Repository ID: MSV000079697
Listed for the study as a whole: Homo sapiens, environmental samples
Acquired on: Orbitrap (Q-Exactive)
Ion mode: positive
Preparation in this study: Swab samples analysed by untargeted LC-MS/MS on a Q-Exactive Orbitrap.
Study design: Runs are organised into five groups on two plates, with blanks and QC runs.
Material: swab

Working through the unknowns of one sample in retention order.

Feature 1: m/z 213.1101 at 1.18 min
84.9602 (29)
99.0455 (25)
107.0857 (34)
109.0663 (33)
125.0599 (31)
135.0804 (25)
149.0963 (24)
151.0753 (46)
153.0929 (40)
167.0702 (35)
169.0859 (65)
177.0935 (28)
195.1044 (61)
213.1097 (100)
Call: Best ion formula, uncertain: C9H18NaO4+. The call may need more than this one scan.

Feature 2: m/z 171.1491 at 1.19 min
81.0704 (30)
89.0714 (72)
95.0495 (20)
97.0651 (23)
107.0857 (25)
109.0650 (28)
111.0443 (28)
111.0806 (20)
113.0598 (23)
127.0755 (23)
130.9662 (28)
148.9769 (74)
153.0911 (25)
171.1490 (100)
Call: Best ion formula, uncertain: C9H19N2O+. This scan alone may not settle the call. Much of the strong signal is not assigned to this ion.

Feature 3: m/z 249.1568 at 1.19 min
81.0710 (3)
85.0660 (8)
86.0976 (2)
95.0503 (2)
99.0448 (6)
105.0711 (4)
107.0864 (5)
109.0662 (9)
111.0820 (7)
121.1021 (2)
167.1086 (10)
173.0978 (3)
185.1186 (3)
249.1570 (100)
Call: Ion formula C12H22N2NaO2+; adduct and structure open. This scan alone may not settle the call.

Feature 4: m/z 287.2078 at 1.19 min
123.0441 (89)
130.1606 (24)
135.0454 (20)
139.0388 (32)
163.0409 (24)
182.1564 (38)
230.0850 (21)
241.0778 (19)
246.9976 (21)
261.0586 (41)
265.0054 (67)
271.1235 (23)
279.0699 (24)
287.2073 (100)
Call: No formula scored well. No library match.

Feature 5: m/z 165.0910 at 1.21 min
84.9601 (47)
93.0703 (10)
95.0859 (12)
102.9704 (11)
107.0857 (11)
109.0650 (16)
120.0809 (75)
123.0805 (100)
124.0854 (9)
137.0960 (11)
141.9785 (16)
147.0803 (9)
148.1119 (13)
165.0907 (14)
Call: Precursor loses CO to 137.0960. Small ions: 137.0960 C9H13O+, 120.0809 C8H10N+, 109.0650 C7H9O+, 107.0857 C8H11+, 95.0859 C7H11+, 93.0703 C7H9+. No formula scored well. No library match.

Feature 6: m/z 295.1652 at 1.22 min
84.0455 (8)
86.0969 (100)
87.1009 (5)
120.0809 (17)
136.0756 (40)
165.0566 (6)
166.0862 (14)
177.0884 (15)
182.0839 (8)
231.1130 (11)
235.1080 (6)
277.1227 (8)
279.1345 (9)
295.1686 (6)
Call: [M+H]+ of C15H22N2O4; a weak lead is H-Leu-Tyr-OH, CC(C)CC(N)C(=O)NC(Cc1ccc(O)cc1)C(=O)O or something close to it.
Annotated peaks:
m/z 86.0969 C5H12N+
m/z 120.0809 C8H10N+
m/z 136.0756 C8H10NO+
m/z 166.0862 C9H12NO2+
m/z 231.1130 C13H15N2O2+ (C2H8O2 lost)
m/z 235.1080 C12H15N2O3+ (C3H8O lost)
m/z 279.1345 C14H19N2O4+ (CH4 lost)
m/z 295.1686 C15H23N2O4+ (precursor)
Chance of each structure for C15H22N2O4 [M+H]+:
H-Leu-Tyr-OH, CC(C)CC(N)C(=O)NC(Cc1ccc(O)cc1)C(=O)O: 0.54
Ile-Tyr, CCC(C)C(N)C(=O)NC(Cc1ccc(O)cc1)C(=O)O: 0.11
something else: 0.35

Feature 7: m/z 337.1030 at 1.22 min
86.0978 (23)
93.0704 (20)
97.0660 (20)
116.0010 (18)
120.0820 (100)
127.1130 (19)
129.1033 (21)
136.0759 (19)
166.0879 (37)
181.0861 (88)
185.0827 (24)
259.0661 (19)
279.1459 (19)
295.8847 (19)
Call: Small ions: 136.0759 C8H10NO+, 93.0704 C7H9+. No formula scored well. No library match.

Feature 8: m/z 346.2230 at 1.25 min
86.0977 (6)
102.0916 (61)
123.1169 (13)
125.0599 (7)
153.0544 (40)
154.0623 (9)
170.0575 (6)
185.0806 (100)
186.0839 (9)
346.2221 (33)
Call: C17H32NO6+; most likely C17H31NO6 as [M+H]+. No structure assigned. This scan alone may not settle the call.
Annotated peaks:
m/z 102.0916 C5H12NO+
m/z 123.1169 C9H15+
m/z 125.0599 C7H9O2+
m/z 153.0544 C8H9O3+
m/z 185.0806 C9H13O4+
m/z 346.2221 C17H32NO6+ (precursor)
Chance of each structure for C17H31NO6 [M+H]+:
CC1(C)CC(OC(=O)CCC(=O)OCCO)CC(C)(C)N1CCO (in silico): 0.13
CC1(C)CC(OCCOC(=O)CCC(=O)O)CC(C)(C)N1CCO (in silico): 0.04
something else: 0.83

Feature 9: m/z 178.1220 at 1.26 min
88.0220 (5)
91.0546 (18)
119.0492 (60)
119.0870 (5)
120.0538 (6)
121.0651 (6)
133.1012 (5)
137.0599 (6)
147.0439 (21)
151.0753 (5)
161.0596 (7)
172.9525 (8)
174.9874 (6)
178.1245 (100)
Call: Precursor loses C3H9N to 119.0492. Small ions: 133.1012 C10H13+, 121.0651 C8H9O+, 91.0546 C7H7+. No formula scored well. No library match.

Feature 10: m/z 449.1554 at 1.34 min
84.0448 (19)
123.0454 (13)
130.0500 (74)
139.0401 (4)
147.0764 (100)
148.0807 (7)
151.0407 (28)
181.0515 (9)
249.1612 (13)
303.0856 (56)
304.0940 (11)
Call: C21H25N2O9+; most likely C21H24N2O9 as [M+H]+. No structure assigned.
Annotated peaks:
m/z 84.0448 C4H6NO+
m/z 130.0500 C5H8NO3+
m/z 147.0764 C5H11N2O3+
m/z 303.0856 C16H15O6+
m/z 304.0940 C16H16O6+•
Chance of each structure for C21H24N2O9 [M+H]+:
NC(=O)CCC(NCc1c(O)cc(O)c2c1OC(c1ccc(O)c(O)c1)C(O)C2)C(=O)O (in silico): 0.15
something else: 0.85

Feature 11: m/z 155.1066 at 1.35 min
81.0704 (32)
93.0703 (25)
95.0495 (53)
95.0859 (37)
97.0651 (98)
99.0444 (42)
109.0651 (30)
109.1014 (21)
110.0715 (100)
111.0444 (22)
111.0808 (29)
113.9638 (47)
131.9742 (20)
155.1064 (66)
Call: C9H15O2+; most likely C9H14O2 as [M+H]+. No structure assigned.
Annotated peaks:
m/z 81.0704 C6H9+ (C3H6O2 lost)
m/z 93.0703 C7H9+ (C2H6O2 lost)
m/z 95.0495 C6H7O+ (C3H8O lost)
m/z 95.0859 C7H11+ (C2H4O2 lost)
m/z 97.0651 C6H9O+ (C3H6O lost)
m/z 99.0444 C5H7O2+ (C4H8 lost)
m/z 109.0651 C7H9O+ (C2H6O lost)
m/z 109.1014 C8H13+ (CH2O2 lost)
m/z 111.0444 C6H7O2+ (C3H8 lost)
m/z 111.0808 C7H11O+ (C2H4O lost)
m/z 155.1064 C9H15O2+ (precursor)

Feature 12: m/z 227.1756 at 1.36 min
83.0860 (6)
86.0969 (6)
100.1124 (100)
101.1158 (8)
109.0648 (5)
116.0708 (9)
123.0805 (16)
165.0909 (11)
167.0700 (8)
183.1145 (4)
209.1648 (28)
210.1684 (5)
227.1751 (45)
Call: C12H23N2O2+; most likely C12H22N2O2 as [M+H]+. No structure assigned.
Annotated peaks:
m/z 83.0860 C6H11+
m/z 86.0969 C5H12N+
m/z 100.1124 C6H14N+
m/z 109.0648 C7H9O+
m/z 116.0708 C5H10NO2+
m/z 209.1648 C12H21N2O+ (H2O lost)
m/z 227.1751 C12H23N2O2+ (precursor)
Chance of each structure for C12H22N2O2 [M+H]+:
1,8-diazacyclotetradecane-2,7-dione, O=C1CCCCC(=O)NCCCCCCN1: 0.36
something else: 0.64

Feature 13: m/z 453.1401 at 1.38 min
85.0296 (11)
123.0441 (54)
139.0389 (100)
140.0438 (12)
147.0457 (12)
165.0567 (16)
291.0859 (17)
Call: C21H25O11+; most likely C21H24O11 as [M+H]+. No structure assigned. Class: Flavonoids. This scan alone may not settle the call.
Annotated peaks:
m/z 123.0441 C7H7O2+
m/z 139.0389 C7H7O3+
m/z 291.0859 C15H15O6+
Chance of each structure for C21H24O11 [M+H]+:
Catechin-5-O-glucoside, OCC1OC(Oc2cc(O)cc3c2CC(O)C(c2ccc(O)c(O)c2)O3)C(O)C(O)C1O: 0.16
Catechin 7-O-glucopyranoside, OCC1OC(Oc2cc(O)c3c(c2)OC(c2ccc(O)c(O)c2)C(O)C3)C(O)C(O)C1O: 0.15
Catechin 3-O-glucose, OCC1OC(OC2Cc3c(O)cc(O)cc3OC2c2ccc(O)c(O)c2)C(O)C(O)C1O: 0.06
OCC1OC(CO)(OC2Cc3c(O)cc(O)cc3OC2c2ccc(O)c(O)c2)C(O)C1O: 0.04
Catechin 3'-glucoside, OCC1OC(Oc2cc(C3Oc4cc(O)cc(O)c4CC3O)ccc2O)C(O)C(O)C1O: 0.04
something else: 0.55

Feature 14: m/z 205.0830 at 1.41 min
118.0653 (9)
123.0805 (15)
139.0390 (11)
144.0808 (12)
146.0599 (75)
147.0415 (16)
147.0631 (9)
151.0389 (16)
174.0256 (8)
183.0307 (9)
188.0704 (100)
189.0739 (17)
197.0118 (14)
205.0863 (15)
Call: Best ion formula, uncertain: C10H14NaO3+. Much of the strong signal is not assigned to this ion.

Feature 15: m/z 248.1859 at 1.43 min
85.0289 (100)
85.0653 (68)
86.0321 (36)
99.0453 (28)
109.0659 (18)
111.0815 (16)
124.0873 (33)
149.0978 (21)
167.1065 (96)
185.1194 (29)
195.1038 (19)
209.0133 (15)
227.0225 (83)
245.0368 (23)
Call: C12H26NO4+; most likely C12H22O4 as [M+NH4]+. No structure assigned. This scan alone may not settle the call.
Annotated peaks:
m/z 85.0289 C4H5O2+
m/z 85.0653 C5H9O+
m/z 167.1065 C10H15O2+ (C2H11NO2 lost)
